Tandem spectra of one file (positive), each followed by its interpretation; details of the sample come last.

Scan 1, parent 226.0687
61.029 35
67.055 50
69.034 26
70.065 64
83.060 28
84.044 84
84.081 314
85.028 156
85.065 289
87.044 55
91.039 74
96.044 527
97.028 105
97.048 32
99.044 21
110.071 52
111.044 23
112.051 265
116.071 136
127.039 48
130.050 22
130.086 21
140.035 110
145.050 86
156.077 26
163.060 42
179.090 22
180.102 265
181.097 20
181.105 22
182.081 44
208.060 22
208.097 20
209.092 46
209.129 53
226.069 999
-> Best ion formula, uncertain: C8H13NNaO5+. A better scan would help confirm this. Estimated probability 0.69. Retention time: 0.3 min.
Assigned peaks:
61.029 = C2H5O2+ loss of C6H8NNaO3
67.055 = C5H7+ loss of C3H6NNaO5
69.034 = C4H5O+ loss of C4H8NNaO4
70.065 = C4H8N+ loss of C4H5NaO5
84.044 = C4H6NO+ loss of C4H7NaO4
84.081 = C5H10N+ loss of C3H3NaO5
85.028 = C4H5O2+ loss of C4H8NNaO3
85.065 = C5H9O+ loss of C3H4NNaO4
87.044 = C4H7O2+ loss of C4H6NNaO3
91.039 = C3H7O3+ loss of C5H6NNaO2
96.044 = C5H6NO+ loss of C3H7NaO4
97.028 = C5H5O2+ loss of C3H8NNaO3
99.044 = C5H7O2+ loss of C3H6NNaO3
111.044 = C6H7O2+ loss of C2H6NNaO3
116.071 = C5H10NO2+ loss of C3H3NaO3
127.039 = C6H7O3+ loss of C2H6NNaO2
130.050 = C5H8NO3+ loss of C3H5NaO2
140.035 = C6H6NO3+ loss of C2H7NaO2
145.050 = C6H9O4+ loss of C2H4NNaO
163.060 = C6H11O5+ loss of C2H2NNa
226.069 = precursor

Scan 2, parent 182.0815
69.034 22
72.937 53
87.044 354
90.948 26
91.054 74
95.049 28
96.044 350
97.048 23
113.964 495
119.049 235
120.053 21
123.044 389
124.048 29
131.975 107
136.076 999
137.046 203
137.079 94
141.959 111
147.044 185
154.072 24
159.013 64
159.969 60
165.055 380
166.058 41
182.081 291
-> [M+H]+ of C9H11NO3; best candidate, uncertain: Tyrosine, NC(Cc1ccc(O)cc1)C(=O)O. Estimated probability 0.68. Retention time: 0.3 min.
Assigned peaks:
87.044 = C4H7O2+ loss of C5H5NO
91.054 = C7H7+ loss of C2H5NO3
96.044 = C5H6NO+ loss of C4H6O2
119.049 = C8H7O+ loss of CH5NO2
123.044 = C7H7O2+ loss of C2H5NO
136.076 = C8H10NO+ loss of CH2O2
147.044 = C9H7O2+ loss of H2O + NH3
165.055 = C9H9O3+ loss of NH3
182.081 = precursor
Chance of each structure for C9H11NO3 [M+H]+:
Tyrosine, NC(Cc1ccc(O)cc1)C(=O)O: 68%
not listed: 32%

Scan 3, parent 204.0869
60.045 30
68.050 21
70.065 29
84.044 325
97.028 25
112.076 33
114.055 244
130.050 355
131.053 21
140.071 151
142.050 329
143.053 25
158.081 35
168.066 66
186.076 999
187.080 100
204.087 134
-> Ion C8H14NO5+, likely [M+H]+ of C8H13NO5; structure open. Likely class: Carboxylic acids and derivatives. Estimated probability 0.85. Retention time: 0.3 min.
Assigned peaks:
84.044 = C4H6NO+ loss of C4H8O4
114.055 = C5H8NO2+ loss of C3H6O3
130.050 = C5H8NO3+ loss of C3H6O2
140.071 = C7H10NO2+ loss of CH2O2 + H2O
142.050 = C6H8NO3+ loss of C2H6O2
168.066 = C8H10NO3+ loss of 2 H2O
186.076 = C8H12NO4+ loss of H2O
204.087 = precursor

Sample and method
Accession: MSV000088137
